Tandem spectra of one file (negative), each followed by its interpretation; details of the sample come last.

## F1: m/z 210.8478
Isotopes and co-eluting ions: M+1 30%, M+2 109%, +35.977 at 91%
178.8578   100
Likely inorganic or metal-containing ion. Observed at 9.7 min. Collision energy 40.

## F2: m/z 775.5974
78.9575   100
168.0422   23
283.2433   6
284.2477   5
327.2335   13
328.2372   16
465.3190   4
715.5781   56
Ion formula C42H84N2O8P-; adduct and structure open. The spectrum may be mixed. Observed at 7.7 min. Collision energy 40.

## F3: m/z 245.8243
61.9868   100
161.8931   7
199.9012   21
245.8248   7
Likely inorganic or metal-containing ion. The spectrum may be mixed. Observed at 14.1 min. Collision energy 40.

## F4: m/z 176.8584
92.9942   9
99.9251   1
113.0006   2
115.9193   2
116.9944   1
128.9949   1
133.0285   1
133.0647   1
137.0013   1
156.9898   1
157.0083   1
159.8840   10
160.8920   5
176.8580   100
Formula: undetermined. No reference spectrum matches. Observed at 15.2 min. Collision energy 40.

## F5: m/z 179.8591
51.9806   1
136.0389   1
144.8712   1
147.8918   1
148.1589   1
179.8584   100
Likely inorganic or metal-containing ion. Observed at 16.5 min. Collision energy 40.

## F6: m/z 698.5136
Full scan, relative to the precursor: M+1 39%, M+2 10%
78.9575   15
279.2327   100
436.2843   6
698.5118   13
Ranked ion formulas (unconfirmed): C39H73NO7P- (49% of fragment height). The first would be C39H74NO7P as [M-H]-. Under C39H73NO7P-: assigned ions: 436.2843 C21H43NO6P-, 279.2327 C18H31O2-. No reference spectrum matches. Observed at 8.3 min. Collision energy 40.

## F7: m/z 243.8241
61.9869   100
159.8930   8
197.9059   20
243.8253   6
Likely inorganic or metal-containing ion. The spectrum may be mixed. Observed at 16.8 min. Collision energy 40.

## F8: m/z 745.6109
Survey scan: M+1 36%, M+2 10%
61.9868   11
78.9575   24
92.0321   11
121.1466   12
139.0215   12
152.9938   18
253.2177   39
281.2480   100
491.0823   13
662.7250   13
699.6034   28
Mass differences fit CH2O2 to 699.6034. Ranked ion formulas (unconfirmed): C45H81N2O6- (50% of fragment height). Under C45H81N2O6-: main product ions: 699.6034 C44H79N2O4-, 281.2480 C18H33O2-, 253.2177 C16H29O2-. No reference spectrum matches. Observed at 5.2 min. Collision energy 40.

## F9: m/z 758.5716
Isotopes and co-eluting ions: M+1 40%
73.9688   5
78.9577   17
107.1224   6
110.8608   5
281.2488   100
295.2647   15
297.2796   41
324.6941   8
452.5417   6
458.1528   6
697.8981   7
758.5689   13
Ranked ion formulas (unconfirmed): C42H81NO8P- (48% of fragment height). The first would be C42H82NO8P as [M-H]-. Under C42H81NO8P-: peaks explained: 297.2796 C19H37O2-, 295.2647 C19H35O2-, 281.2488 C18H33O2-. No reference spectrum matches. Observed at 13.1 min. Collision energy 40.

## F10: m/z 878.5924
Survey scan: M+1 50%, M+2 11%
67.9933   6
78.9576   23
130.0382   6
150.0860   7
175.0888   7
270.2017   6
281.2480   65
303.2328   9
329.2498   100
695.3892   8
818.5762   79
Ion formula C49H85NO10P-; adduct and structure open. Observed at 6.7 min. Collision energy 40.

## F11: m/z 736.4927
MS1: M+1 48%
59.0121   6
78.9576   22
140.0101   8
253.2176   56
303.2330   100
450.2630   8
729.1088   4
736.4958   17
Formula: undetermined. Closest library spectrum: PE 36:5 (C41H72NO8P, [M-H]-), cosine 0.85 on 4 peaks; too weak to name it. Observed at 5.3 min. Collision energy 40.

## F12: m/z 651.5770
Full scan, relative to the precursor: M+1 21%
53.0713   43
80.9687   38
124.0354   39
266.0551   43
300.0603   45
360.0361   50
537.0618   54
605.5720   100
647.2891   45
Ion formula C40H76NO5-; adduct and structure open. The selected precursor is its M+1 isotope peak. Observed at 13.1 min. Collision energy 40.

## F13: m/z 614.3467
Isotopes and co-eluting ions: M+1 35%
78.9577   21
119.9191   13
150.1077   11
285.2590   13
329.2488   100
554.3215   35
Tentatively the lipid LPC 22:5 (C30H52NO7P, [M+HCOO]-). This scan alone may not settle the call. Observed at 1.1 min. Collision energy 40.
Annotated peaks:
  m/z 285.2590 C21H33-
  m/z 329.2488 C22H33O2-

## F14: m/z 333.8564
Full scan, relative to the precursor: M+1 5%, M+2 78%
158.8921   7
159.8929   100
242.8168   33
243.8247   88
Likely inorganic or metal-containing ion. Observed at 1.4 min. Collision energy 40.

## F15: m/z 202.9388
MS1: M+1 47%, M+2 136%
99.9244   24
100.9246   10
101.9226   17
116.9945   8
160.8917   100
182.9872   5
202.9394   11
Likely inorganic or metal-containing ion. Observed at 19.8 min. Collision energy 40.

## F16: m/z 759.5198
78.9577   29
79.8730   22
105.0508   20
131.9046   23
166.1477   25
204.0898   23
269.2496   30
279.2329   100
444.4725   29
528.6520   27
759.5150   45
C41H76O10P-; most likely C41H77O10P as [M-H]-. No structure assigned. Observed at 6.3 min. Collision energy 40.

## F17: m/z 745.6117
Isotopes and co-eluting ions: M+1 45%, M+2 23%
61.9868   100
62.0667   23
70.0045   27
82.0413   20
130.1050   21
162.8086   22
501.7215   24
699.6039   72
Mass differences fit CH2O2 to 699.6039. Formula: undetermined. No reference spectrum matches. Observed at 18.9 min. Collision energy 40.

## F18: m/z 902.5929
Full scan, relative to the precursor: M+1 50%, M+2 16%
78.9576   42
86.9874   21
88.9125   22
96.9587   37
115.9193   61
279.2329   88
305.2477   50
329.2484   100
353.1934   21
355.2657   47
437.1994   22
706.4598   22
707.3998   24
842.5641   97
C51H85NO10P-; most likely C50H84NO8P as [M+HCOO]-. No structure assigned. Observed at 5.8 min. Collision energy 40.

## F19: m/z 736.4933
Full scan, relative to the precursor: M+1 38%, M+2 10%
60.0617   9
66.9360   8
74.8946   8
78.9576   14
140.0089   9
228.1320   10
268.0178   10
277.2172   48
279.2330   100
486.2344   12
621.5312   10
Tentatively the lipid PE 36:5 (C41H72NO8P, [M-H]-). Observed at 4.9 min. Collision energy 40.
Annotated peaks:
  m/z 277.2172 C18H29O2-
  m/z 279.2330 C18H31O2-

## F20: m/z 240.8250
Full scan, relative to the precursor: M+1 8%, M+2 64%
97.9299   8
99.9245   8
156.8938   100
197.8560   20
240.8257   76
Likely inorganic or metal-containing ion. Observed at 19.5 min. Collision energy 40.

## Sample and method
Organism or sample type: Mus musculus
MS platform: Thermo Q Exactive Plus Orbitrap
Sample metadata: genotype: Fgf21 floxed control (wild type); material: heart; time: 8 weeks post-surgery; method: negative ion mode, reversed phase C18; treatment: sham surgery (control); surgery: Sham
Title: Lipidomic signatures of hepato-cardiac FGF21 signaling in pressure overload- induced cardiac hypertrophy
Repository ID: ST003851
